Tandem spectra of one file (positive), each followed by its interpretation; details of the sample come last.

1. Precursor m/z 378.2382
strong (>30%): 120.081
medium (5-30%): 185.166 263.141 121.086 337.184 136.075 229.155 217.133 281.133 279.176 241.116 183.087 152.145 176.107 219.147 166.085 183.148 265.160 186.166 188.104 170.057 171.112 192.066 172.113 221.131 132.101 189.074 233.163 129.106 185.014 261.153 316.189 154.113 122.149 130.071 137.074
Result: Ion C20H32N3O4+, likely [M+H]+ of C20H31N3O4; structure open. This scan alone may not settle the call. Estimated probability 0.80. Eluted at 252 s.
Possible structures for C20H31N3O4 [M+H]+ (probability): Phe-Val-Ile, CCC(C)C(NC(=O)C(NC(=O)C(N)Cc1ccccc1)C(C)C)C(=O)O: 18%; Val-Phe-Ile, CCC(C)C(NC(=O)C(Cc1ccccc1)NC(=O)C(N)C(C)C)C(=O)O: 7%; Phe-Ile-Val, CCC(C)C(NC(=O)C(N)Cc1ccccc1)C(=O)NC(C(=O)O)C(C)C: 5%; Phe-Val-Leu, CC(C)CC(NC(=O)C(NC(=O)C(N)Cc1ccccc1)C(C)C)C(=O)O: 3%; not listed: 67%
Assigned peaks: 279.176 C18H21N3+•; 265.160 C19H21O+ loss of CH11N3O3; 263.141 C14H19N2O3+ loss of C6H13NO; 229.155 C11H21N2O3+ loss of C9H11NO; 221.131 C12H17N2O2+ loss of C8H15NO2; 217.133 C13H17N2O+ loss of C7H15NO3; 192.066 C10H10NO3+ loss of C10H22N2O; 188.104 C7H14N3O3+ loss of C13H18O; 185.166 C10H21N2O+ loss of C10H11NO3; 176.107 C11H14NO+; 172.113 C12H14N+; 170.057 C6H8N3O3+; 152.145 C10H18N+; 136.075 C8H10NO+; 120.081 C8H10N+

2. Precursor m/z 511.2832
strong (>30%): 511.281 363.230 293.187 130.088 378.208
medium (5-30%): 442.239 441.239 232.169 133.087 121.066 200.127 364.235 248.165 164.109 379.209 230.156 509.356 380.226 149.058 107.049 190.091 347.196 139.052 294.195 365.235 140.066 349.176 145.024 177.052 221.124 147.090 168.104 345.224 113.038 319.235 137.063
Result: Fragments with one fitting formula: 164.109 C10H14NO+, 133.087 C6H13O3+, 130.088 C6H12NO2+, 121.066 C8H9O+. Often a marker: 133.087 (polyethylene glycol unit); isomers are possible. No formula scored well. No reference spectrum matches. Eluted at 407 s.

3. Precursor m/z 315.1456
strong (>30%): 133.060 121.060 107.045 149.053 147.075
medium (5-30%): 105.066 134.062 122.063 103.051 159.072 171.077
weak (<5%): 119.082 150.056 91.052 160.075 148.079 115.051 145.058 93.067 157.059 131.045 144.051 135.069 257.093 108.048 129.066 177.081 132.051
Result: Fragments with one fitting formula: 171.077 C7H11N2O3+, 105.066 C3H9N2O2+, 103.051 C3H7N2O2+. No formula scored well. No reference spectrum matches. Eluted at 352 s.

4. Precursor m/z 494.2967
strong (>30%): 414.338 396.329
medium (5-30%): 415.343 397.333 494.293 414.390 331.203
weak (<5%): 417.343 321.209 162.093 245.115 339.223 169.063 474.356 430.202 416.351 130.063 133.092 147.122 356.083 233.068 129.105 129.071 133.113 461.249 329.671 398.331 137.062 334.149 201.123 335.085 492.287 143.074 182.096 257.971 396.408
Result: Ion C27H44NO5S+, likely [M+H]+ of C27H43NO5S; structure open. Estimated probability 0.77. Eluted at 334 s.
Assigned peaks: 414.338 C27H44NO2+ loss of SO3; 396.329 C27H42NO+ loss of H2O4S; 339.223 C16H35O5S+ loss of C11H9N

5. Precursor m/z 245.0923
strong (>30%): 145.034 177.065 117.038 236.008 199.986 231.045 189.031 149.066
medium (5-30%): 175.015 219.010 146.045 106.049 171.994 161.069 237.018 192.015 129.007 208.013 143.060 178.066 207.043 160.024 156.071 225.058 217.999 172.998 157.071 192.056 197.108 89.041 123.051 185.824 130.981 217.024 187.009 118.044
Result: Mass differences fit C4H8 to 189.031. Fragments with one fitting formula: 106.049 C3H8NO3+. No formula scored well. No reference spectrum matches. Eluted at 375 s.

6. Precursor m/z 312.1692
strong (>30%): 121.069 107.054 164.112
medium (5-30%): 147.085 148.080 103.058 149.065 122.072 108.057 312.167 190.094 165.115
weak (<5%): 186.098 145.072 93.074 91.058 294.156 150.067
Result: Candidate ion formulas, none certain: C16H21F3N3+ (score 0.89, explains 62%). The first would be C16H20F3N3 as [M+H]+. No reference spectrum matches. Eluted at 379 s.

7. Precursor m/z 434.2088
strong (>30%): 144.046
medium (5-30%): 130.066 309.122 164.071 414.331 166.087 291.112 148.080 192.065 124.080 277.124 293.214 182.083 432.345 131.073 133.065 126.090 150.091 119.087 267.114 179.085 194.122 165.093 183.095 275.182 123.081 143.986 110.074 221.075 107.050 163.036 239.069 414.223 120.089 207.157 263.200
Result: Ion C25H28N3O4+, likely [M+H]+ of C25H27N3O4; structure open. This scan alone may not settle the call. Estimated probability 0.75. Eluted at 365 s.
Assigned peaks: 277.124 C19H17O2+ loss of C6H11N3O2; 275.182 C21H23+ loss of C4H5N3O4; 267.114 C16H15N2O2+ loss of C9H13NO2; 166.087 C9H12NO2+; 164.071 C9H10NO2+; 144.046 C9H6NO+; 133.065 C9H9O+; 130.066 C9H8N+; 123.081 C8H11O+; 119.087 C9H11+; 107.050 C7H7O+

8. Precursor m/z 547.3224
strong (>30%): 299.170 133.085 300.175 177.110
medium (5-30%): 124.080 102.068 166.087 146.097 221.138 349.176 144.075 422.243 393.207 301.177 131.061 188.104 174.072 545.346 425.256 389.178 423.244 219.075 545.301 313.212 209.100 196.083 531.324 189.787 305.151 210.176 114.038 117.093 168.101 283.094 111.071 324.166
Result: Fragments with one fitting formula: 146.097 C10H12N+, 131.061 C8H7N2+, 117.093 C6H13O2+. No formula scored well. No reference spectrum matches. Eluted at 360 s.

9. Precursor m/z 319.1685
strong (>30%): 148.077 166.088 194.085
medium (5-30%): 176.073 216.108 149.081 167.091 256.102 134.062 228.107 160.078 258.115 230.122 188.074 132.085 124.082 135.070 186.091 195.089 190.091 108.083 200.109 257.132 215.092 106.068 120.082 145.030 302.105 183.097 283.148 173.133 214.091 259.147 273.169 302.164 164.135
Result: The ion is C17H23N2O4+. This scan alone may not settle the call. Some main peaks are unassigned, so the spectrum may be mixed. Eluted at 293 s.

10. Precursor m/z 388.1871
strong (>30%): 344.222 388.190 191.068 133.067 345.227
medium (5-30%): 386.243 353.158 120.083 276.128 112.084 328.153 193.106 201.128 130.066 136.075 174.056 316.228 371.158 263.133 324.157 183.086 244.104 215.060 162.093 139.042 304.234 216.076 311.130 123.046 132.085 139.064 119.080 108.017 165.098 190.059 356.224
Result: The ion is C20H26N3O5+. This scan alone may not settle the call. Eluted at 274 s.

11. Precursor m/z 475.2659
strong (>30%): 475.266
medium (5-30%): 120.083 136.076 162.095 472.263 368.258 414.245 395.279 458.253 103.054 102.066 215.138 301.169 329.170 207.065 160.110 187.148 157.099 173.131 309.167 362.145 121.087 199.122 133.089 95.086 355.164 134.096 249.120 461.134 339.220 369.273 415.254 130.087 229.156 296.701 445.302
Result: Fragments with one fitting formula: 130.087 C6H12NO2+, 95.086 C7H11+. No formula scored well. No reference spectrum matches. Eluted at 291 s.

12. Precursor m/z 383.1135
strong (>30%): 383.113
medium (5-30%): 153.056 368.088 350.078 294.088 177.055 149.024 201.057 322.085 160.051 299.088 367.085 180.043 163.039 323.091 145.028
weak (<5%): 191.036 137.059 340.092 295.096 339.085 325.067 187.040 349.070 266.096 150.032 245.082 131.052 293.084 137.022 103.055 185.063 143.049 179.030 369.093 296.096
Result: Ion C21H19O7+, likely [M+H]+ of C21H18O7; structure open. Eluted at 363 s.

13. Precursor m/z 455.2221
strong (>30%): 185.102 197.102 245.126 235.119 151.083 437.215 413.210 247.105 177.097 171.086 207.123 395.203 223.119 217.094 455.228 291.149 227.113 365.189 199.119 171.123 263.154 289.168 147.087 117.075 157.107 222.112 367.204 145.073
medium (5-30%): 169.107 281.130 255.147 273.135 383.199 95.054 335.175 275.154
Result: Mass differences fit H2O to 437.215, C2H4O2 to 395.203. No formula scored well. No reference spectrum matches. Eluted at 381 s.

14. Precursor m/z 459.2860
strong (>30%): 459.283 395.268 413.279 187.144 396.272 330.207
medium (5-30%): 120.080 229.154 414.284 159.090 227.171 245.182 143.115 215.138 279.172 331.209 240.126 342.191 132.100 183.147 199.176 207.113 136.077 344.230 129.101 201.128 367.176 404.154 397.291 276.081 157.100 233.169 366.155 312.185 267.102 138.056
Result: Mass differences fit CH2O2 to 413.279. Fragments with one fitting formula: 136.077 C8H10NO+. No formula scored well. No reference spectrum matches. Eluted at 257 s.

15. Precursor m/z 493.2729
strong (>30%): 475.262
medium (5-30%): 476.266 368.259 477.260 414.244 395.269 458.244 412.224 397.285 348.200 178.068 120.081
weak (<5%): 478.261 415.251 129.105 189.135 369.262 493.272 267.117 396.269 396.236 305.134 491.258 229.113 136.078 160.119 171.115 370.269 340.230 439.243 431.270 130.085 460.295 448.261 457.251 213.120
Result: Mass differences fit H2O to 475.262. Fragments with one fitting formula: 120.081 C8H10N+. No formula scored well. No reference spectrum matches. Eluted at 255 s.

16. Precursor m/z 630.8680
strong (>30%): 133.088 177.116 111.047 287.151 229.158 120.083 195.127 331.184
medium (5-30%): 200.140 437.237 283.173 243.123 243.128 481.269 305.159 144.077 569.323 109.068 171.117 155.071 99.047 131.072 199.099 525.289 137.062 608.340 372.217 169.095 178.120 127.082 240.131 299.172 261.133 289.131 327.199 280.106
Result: Fragments with one fitting formula: 155.071 C8H11O3+, 133.088 C6H13O3+, 131.072 C6H11O3+. Often a marker: 133.088 (polyethylene glycol unit); isomers are possible. No formula scored well. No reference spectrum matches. Eluted at 295 s.

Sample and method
Organism or sample type: Homo sapiens
Acquired on: maXis
Study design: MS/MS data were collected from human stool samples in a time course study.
Material: stool
Method: maXis instrument, MS/MS
Data set: Human Stool Study from Human Stool
Keywords: Human, Time Course, Stool
